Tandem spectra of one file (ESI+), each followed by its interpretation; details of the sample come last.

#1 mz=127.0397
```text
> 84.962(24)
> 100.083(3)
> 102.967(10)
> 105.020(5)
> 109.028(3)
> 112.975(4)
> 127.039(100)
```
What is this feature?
Ion formula probably C6H7O3+. Retention time: 0.9 min.

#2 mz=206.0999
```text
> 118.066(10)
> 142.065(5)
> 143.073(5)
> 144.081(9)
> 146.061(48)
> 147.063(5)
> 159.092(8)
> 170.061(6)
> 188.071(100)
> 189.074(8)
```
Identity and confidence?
Low-mass fragments fit 144.081 C10H10N+, 118.066 C8H8N+. Retention time: 0.9 min.

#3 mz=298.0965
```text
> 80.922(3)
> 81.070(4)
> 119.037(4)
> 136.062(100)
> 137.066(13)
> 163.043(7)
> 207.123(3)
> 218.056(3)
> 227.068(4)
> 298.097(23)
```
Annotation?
[M+H]+ of C11H15N5O3S; best candidate, uncertain: 5'-methylthioadenosine, CSCC1OC(n2cnc3c(N)ncnc32)C(O)C1O. (p = 0.69). Retention time: 1.0 min.
Chance of each structure for C11H15N5O3S [M+H]+: 5'-methylthioadenosine, CSCC1OC(n2cnc3c(N)ncnc32)C(O)C1O: 0.69; other: 0.31
Peak formulas, by exact mass: 81.070 = C6H9+; 136.062 = C5H6N5+ (loss of C6H10O3S); 163.043 = C6H11O3S+ (loss of C5H5N5); 298.097 = C11H16N5O3S+ (precursor)

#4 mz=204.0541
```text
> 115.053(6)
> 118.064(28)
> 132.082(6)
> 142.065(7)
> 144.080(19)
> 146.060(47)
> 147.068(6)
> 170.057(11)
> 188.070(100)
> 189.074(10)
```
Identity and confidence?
Likely calcium adduct ion: CaC6H14NO4+. (p = 0.66). Retention time: 1.0 min.

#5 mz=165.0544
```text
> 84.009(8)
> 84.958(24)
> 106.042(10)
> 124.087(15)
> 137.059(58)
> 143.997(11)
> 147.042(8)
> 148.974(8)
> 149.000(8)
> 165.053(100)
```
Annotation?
Ion formula probably C9H9O3+. Retention time: 1.1 min.

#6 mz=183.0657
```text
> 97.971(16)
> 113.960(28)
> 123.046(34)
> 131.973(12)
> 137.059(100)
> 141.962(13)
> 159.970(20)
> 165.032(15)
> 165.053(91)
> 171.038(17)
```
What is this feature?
Composition C9H11O4+; not identified further. This scan alone may not settle the call. Retention time: 1.1 min.

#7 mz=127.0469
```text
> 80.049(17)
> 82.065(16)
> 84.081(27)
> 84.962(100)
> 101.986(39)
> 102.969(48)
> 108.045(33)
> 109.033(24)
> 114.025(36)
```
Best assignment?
Unassigned. Retention time: 1.1 min.

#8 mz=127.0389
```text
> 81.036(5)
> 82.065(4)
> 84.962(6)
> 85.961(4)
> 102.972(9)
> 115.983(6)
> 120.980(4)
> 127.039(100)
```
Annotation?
Ion formula probably C6H7O3+. The call may need more than this one scan. Retention time: 1.2 min.

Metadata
Species: Homo sapiens
MS platform: impact
Material: feces
Method: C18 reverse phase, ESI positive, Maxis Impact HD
Extract: ethanol-water (9:1)
Clinical group: healthy
Time: day 18
Study: Malawi Legume Study
Tags: Stool, metabolomics
